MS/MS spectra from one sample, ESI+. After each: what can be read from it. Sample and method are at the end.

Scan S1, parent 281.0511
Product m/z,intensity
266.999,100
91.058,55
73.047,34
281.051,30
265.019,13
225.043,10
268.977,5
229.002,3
Reads as siloxane background ion. RT = 0.0 min

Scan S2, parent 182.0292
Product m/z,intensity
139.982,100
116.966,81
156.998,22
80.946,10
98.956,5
Reads as inorganic or metal-containing ion. RT = 0.1 min

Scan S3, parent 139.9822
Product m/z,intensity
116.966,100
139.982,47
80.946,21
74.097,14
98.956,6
Reads as inorganic or metal-containing ion. RT = 0.2 min

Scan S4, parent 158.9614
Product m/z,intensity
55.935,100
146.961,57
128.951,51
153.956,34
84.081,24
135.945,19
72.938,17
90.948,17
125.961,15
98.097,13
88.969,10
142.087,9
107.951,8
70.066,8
Reads as inorganic or metal-containing ion. RT = 0.2 min

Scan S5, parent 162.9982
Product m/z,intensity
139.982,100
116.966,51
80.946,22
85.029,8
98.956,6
Reads as inorganic or metal-containing ion. RT = 0.2 min

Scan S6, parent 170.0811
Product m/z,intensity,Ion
152.071,100,C8H10NO2+ (loss of H2O)
134.060,30,C8H8NO+ (loss of 2 H2O)
170.081,16,precursor
Likely pyridoxine, Cc1ncc(CO)c(CO)c1O or a close isomer (C8H11NO3, [M+H]+). RT = 0.3 min.
Ranked candidates for C8H11NO3 [M+H]+: pyridoxine, Cc1ncc(CO)c(CO)c1O: 46%; other: 54%

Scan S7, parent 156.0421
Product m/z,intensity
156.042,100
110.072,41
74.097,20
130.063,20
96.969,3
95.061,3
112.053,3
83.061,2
The ion is C8H7NNaO+. This ion alone may not settle the call. RT = 0.3 min

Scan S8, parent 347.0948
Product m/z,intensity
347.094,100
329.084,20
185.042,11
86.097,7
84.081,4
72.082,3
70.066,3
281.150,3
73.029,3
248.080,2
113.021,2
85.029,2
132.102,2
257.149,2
Losses from the precursor: H2O to 329.084, C6H10O5 to 185.042. By mass alone: 132.102 C6H14NO2+, 86.097 C5H12N+, 85.029 C4H5O2+, 84.081 C5H10N+, 73.029 C3H5O2+, 70.066 C4H8N+. Commonly read as 86.097 (leucine or isoleucine immonium), 84.081 (lysine or pipecolate immonium), 70.066 (proline immonium), though other structures fit. RT = 0.3 min

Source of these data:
The study covers: Botrytis cinerea, Bacillus subtilis
Acquired on: Q Exactive HF
Preparation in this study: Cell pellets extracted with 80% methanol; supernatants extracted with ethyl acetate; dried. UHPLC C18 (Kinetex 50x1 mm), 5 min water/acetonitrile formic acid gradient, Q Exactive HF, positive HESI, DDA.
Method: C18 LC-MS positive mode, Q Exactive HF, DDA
Project: Botrytis-Bacillus - Interaction
